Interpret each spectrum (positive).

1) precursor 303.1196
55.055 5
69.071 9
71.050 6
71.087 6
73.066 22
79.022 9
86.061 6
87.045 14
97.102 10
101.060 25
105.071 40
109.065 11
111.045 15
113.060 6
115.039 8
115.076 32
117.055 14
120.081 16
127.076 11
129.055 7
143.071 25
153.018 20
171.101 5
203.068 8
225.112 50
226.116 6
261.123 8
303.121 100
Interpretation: By mass alone: 129.055 C6H9O3+, 127.076 C7H11O2+, 117.055 C5H9O3+, 115.076 C6H11O2+, 115.039 C5H7O3+, 111.045 C6H7O2+, 109.065 C7H9O+, 105.071 C8H9+, 101.060 C5H9O2+, 97.102 C7H13+, 87.045 C4H7O2+, 86.061 C4H8NO+, 73.066 C4H9O+, 71.087 C5H11+, 71.050 C4H7O+, 69.071 C5H9+, 55.055 C4H7+. Tentative formulas, best first: C12H19N2O7+ 0.19. Elutes at 503 s.

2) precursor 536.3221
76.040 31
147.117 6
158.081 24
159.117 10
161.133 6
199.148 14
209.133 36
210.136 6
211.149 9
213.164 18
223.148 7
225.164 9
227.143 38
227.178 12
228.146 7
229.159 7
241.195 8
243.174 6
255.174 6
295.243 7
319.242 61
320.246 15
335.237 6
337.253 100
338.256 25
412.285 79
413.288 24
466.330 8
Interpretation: By mass alone: 161.133 C12H17+, 159.117 C12H15+, 147.117 C11H15+, 76.040 C2H6NO2+. Elutes at 504 s.

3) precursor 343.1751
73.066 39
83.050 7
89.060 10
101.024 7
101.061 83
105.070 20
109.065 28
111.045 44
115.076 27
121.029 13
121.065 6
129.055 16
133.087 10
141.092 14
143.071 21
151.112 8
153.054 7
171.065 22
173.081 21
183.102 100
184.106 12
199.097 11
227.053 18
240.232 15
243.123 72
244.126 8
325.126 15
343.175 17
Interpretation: Tentative formulas, best first: C17H27O7+ 0.76. The first would be C17H26O7 as [M+H]+. If C17H27O7+: fragment formulas: 243.123 C12H19O5+, 199.097 C10H15O4+, 183.102 C10H15O3+, 173.081 C8H13O4+, 171.065 C8H11O4+, 153.054 C8H9O3+, 151.112 C10H15O+, 141.092 C8H13O2+, 133.087 C6H13O3+, 129.055 C6H9O3+, 121.065 C8H9O+, 121.029 C7H5O2+, 115.076 C6H11O2+, 111.045 C6H7O2+, 109.065 C7H9O+, 105.070 C8H9+, 101.061 C5H9O2+, 101.024 C4H5O3+, 89.060 C4H9O2+, 83.050 C5H7O+, 73.066 C4H9O+. Elutes at 504 s.

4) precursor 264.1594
71.087 4 C5H11+
73.066 10 C4H9O+
99.081 4
105.071 6 C8H9+
111.045 41 C6H7O2+
115.076 43 C6H11O2+
120.081 35 C8H10N+
121.085 4
125.060 7 C7H9O2+
134.097 8 C9H12N+
166.087 28 C9H12NO2+
180.102 19 C10H14NO2+
225.112 100
262.253 4
Interpretation: C15H22NO3+; most likely C15H21NO3 as [M+H]+. No structure assigned. Likely class: Carboxylic acids and derivatives. Elutes at 504 s.

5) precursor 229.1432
57.071 16 C4H9+
72.082 4
73.066 14 C4H9O+
83.086 10 C6H11+
85.066 4
86.097 5
101.024 100 C4H5O3+
101.060 6 C5H9O2+
102.027 4
111.045 11 C6H7O2+
111.081 19 C7H11O+
112.048 8
113.049 7
115.076 11 C6H11O2+
116.079 6
117.080 5
127.076 4 C7H11O2+
139.076 6 C8H11O2+
145.050 13 C6H9O4+
153.055 4
155.107 7 C9H15O2+
157.086 6 C8H13O3+
164.083 6
173.081 12 C8H13O4+
181.951 4
227.118 12
227.139 6
229.143 27
Interpretation: C12H21O4+; most likely C12H20O4 as [M+H]+. No structure assigned. Elutes at 505 s.

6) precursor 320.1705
73.066 14 C4H9O+
101.060 8 C5H9O2+
105.071 36 C8H9+
115.076 29 C6H11O2+
117.055 4 C5H9O3+
143.071 100
144.074 8
171.102 4 C9H15O3+
Interpretation: C14H26NO7+; most likely C14H22O7 as [M+NH4]+. No structure assigned. Elutes at 505 s.

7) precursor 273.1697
69.071 16 C5H9+
71.087 53 C5H11+
73.066 85 C4H9O+
83.086 31 C6H11+
85.029 29 C4H5O2+
87.045 13 C4H7O2+
95.086 15 C7H11+
97.102 24 C7H13+
101.024 46 C4H5O3+
101.061 100 C5H9O2+
103.040 15 C4H7O3+
111.045 23 C6H7O2+
111.081 66 C7H11O+
115.040 18 C5H7O3+
115.076 17 C6H11O2+
121.102 80 C9H13+
129.055 21 C6H9O3+
129.092 31 C7H13O2+
135.117 17 C10H15+
139.076 84 C8H11O2+
139.112 21 C9H15O+
143.071 19
153.055 16
155.071 20 C8H11O3+
155.107 14 C9H15O2+
157.086 81 C8H13O3+
165.091 34
211.993 22
Interpretation: Best ion formula, uncertain: C14H25O5+. This ion alone may not settle the call. Elutes at 505 s.

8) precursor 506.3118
76.040 12 C2H6NO2+
101.060 9 C5H9O2+
115.076 11 C6H11O2+
117.055 12 C5H9O3+
132.066 9 C5H10NO3+
143.071 9
147.117 8 C11H15+
158.082 12 C7H12NO3+
175.124 10
213.163 8 C16H21+
227.143 17 C16H19O+
238.144 10 C13H20NO3+
243.138 21 C16H19O2+
245.154 12 C16H21O2+
253.158 8 C18H21O+
271.169 9 C18H23O2+
307.242 45 C23H31+
308.245 13
317.227 22
325.253 12 C23H33O+
335.237 100
336.241 27
353.248 83 C24H33O2+
354.251 25
371.258 13 C24H35O3+
410.269 31 C26H36NO3+
411.270 9
428.280 17 C26H38NO4+
Interpretation: C28H44NO7+; most likely C28H43NO7 as [M+H]+. No structure assigned. A better scan would help confirm this. Elutes at 505 s.

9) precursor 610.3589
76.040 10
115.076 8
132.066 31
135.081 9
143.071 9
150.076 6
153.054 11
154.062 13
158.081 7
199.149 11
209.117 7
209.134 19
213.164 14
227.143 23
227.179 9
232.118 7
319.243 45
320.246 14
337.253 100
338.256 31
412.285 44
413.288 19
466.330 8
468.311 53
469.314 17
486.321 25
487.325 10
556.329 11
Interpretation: Losses from the precursor: 3 H2O to 556.329. By mass alone: 132.066 C5H10NO3+, 115.076 C6H11O2+, 76.040 C2H6NO2+. Elutes at 505 s.

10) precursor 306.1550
69.035 5 C4H5O+
69.071 7 C5H9+
71.087 12 C5H11+
73.066 27 C4H9O+
83.086 5 C6H11+
87.045 13 C4H7O2+
95.086 6 C7H11+
97.066 12 C6H9O+
97.102 5 C7H13+
101.024 13 C4H5O3+
101.061 45 C5H9O2+
105.071 52 C8H9+
111.081 8 C7H11O+
115.039 7 C5H7O3+
115.076 38 C6H11O2+
117.055 8 C5H9O3+
129.055 29 C6H9O3+
129.092 32 C7H13O2+
139.076 6 C8H11O2+
141.091 7 C8H13O2+
143.071 100
144.074 6
201.114 6
213.103 6
243.159 27
244.161 4
248.107 5
271.154 22
Interpretation: Best ion formula, uncertain: C13H24NO7+. Elutes at 505 s.

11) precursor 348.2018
57.071 3
71.087 4 C5H11+
73.066 16 C4H9O+
85.065 3
97.102 6 C7H13+
101.060 29 C5H9O2+
105.071 16 C8H9+
111.045 15 C6H7O2+
113.060 14 C6H9O2+
115.076 100 C6H11O2+
116.079 7
117.055 9 C5H9O3+
129.055 27 C6H9O3+
143.071 41
171.065 9 C8H11O4+
171.102 6 C9H15O3+
173.081 5 C8H13O4+
185.082 4
185.118 39 C10H17O3+
186.121 5
213.113 7 C11H17O4+
315.144 4
Interpretation: C16H30NO7+; most likely C16H26O7 as [M+NH4]+. No structure assigned. Elutes at 506 s.

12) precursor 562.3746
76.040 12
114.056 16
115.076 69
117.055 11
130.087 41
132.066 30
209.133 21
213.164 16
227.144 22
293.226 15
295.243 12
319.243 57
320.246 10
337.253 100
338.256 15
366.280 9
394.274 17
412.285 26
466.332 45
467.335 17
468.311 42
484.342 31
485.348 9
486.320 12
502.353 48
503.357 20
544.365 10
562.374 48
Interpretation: By mass alone: 132.066 C5H10NO3+, 117.055 C5H9O3+, 115.076 C6H11O2+, 114.056 C5H8NO2+, 76.040 C2H6NO2+. Elutes at 507 s.

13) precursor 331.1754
55.055 10 C4H7+
57.071 8 C4H9+
69.071 8 C5H9+
71.050 8 C4H7O+
73.066 50 C4H9O+
83.050 9 C5H7O+
85.029 10 C4H5O2+
85.066 9 C5H9O+
86.061 7
95.087 6 C7H11+
97.102 10 C7H13+
99.045 8 C5H7O2+
101.024 6 C4H5O3+
101.060 100 C5H9O2+
102.064 6
105.071 8 C8H9+
111.045 23 C6H7O2+
113.060 20 C6H9O2+
115.076 67 C6H11O2+
117.055 15 C5H9O3+
129.055 36 C6H9O3+
141.091 6 C8H13O2+
143.071 18
143.107 7 C8H15O2+
165.091 8 C10H13O2+
185.082 8 C9H13O4+
185.118 27 C10H17O3+
213.111 7
Interpretation: Best ion formula, uncertain: C16H27O7+. This ion alone may not settle the call. Elutes at 507 s.

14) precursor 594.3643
76.040 20 C2H6NO2+
85.066 4
107.086 4 C8H11+
129.055 10 C6H9O3+
158.081 18 C7H12NO3+
159.117 6 C12H15+
199.148 10 C15H19+
209.133 26 C16H17+
210.136 4
211.149 6 C16H19+
213.164 12 C16H21+
223.149 5 C17H19+
225.164 5 C17H21+
227.143 29 C16H19O+
227.178 10
228.147 5
229.160 4 C16H21O+
241.159 5 C17H21O+
241.195 6 C18H25+
255.174 4
295.242 4 C22H31+
309.258 4
319.242 49 C24H31+
320.246 14
337.253 98 C24H33O+
338.256 24
412.285 100 C26H38NO3+
413.288 30
Interpretation: C32H52NO9+; most likely C32H51NO9 as [M+H]+. No structure assigned. Elutes at 508 s.

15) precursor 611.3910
76.040 8 C2H6NO2+
129.055 6 C6H9O3+
132.066 9 C5H10NO3+
135.081 3
158.081 7 C7H12NO3+
159.118 3
199.148 3
209.133 10 C16H17+
213.164 6 C16H21+
227.143 12 C16H19O+
227.179 4
319.242 27 C24H31+
320.246 8
337.253 69
338.256 19
355.263 4
394.274 3
412.285 100 C23H40O6+•
413.288 29
414.293 3
430.296 3
468.311 12 C29H42NO4+
469.314 5
486.322 7 C29H44NO5+
Interpretation: C32H55N2O9+; most likely C32H51NO9 as [M+NH4]+. No structure assigned. Likely class: Steroids and steroid derivatives. Elutes at 508 s.

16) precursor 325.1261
73.066 23 C4H9O+
81.071 4
86.097 6
95.086 4 C7H11+
97.066 4 C6H9O+
100.113 4
101.024 8 C4H5O3+
101.061 28 C5H9O2+
105.071 35 C8H9+
115.076 41 C6H11O2+
117.055 4 C5H9O3+
121.029 38 C7H5O2+
121.102 5 C9H13+
129.055 5 C6H9O3+
132.102 4
135.081 8 C9H11O+
135.117 4 C10H15+
143.071 100
144.074 4
151.112 6 C10H15O+
165.053 6 C7H10NaO3+
175.060 6 C7H11O5+
211.058 40 C8H12NaO5+
237.110 10 C11H18NaO4+
255.120 4 C11H20NaO5+
259.085 5
296.132 5
325.127 33 C14H22NaO7+ precursor
Interpretation: C14H22NaO7+; most likely C14H22O7 as [M+Na]+. No structure assigned. Elutes at 509 s.

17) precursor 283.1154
55.055 6
71.087 8 C5H11+
73.066 40 C4H9O+
81.071 9 C6H9+
95.050 6 C6H7O+
95.087 9 C7H11+
101.061 21 C5H9O2+
105.034 15 C7H5O+
105.071 15 C8H9+
107.086 8 C8H11+
109.102 7 C8H13+
115.040 8 C5H7O3+
115.076 100 C6H11O2+
116.079 12
121.029 13 C7H5O2+
121.102 6 C9H13+
135.081 13 C9H11O+
143.071 9
169.047 98 C6H10NaO4+
170.050 6
171.102 7 C9H15O3+
183.064 7 C7H12NaO4+
189.007 10
213.112 10 C11H17O4+
259.086 14
277.096 12
281.100 9
283.115 53 C12H20NaO6+ precursor
Interpretation: C12H20NaO6+; most likely C12H20O6 as [M+Na]+. No structure assigned. A better scan would help confirm this. Elutes at 509 s.

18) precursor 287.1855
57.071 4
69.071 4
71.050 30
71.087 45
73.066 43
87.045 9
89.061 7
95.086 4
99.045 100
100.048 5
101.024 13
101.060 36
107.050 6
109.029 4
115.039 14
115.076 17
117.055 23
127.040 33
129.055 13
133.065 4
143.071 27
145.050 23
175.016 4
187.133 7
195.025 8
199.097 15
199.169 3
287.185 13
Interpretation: Tentative formulas, best first: C15H27O5+ 0.84. The first would be C15H26O5 as [M+H]+. If C15H27O5+: peaks explained: 199.097 C10H15O4+, 187.133 C10H19O3+, 145.050 C6H9O4+, 133.065 C9H9O+, 129.055 C6H9O3+, 127.040 C6H7O3+, 117.055 C5H9O3+, 115.076 C6H11O2+, 115.039 C5H7O3+, 109.029 C6H5O2+, 107.050 C7H7O+, 101.060 C5H9O2+, 101.024 C4H5O3+, 99.045 C5H7O2+, 95.086 C7H11+, 89.061 C4H9O2+, 87.045 C4H7O2+, 73.066 C4H9O+, 71.087 C5H11+, 71.050 C4H7O+, 57.071 C4H9+. Elutes at 509 s.

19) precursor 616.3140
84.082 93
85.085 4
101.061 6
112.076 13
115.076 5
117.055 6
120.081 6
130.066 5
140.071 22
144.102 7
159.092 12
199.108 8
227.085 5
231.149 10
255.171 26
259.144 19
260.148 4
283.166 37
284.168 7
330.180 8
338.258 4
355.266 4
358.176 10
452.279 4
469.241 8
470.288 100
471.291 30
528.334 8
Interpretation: By mass alone: 159.092 C10H11N2+, 120.081 C8H10N+, 117.055 C5H9O3+, 101.061 C5H9O2+, 84.082 C5H10N+. Elutes at 511 s.

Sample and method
Organism or sample type: Fusarium fujikuroi
MS platform: Q Exactive
Material: culture extract
Treatment: unconditioned medium control
Medium: high-nitrogen ICI medium (60 mM NH4NO3)
Title: Fusarium
Tags: Co-Culture 10% ICI 100% ICI
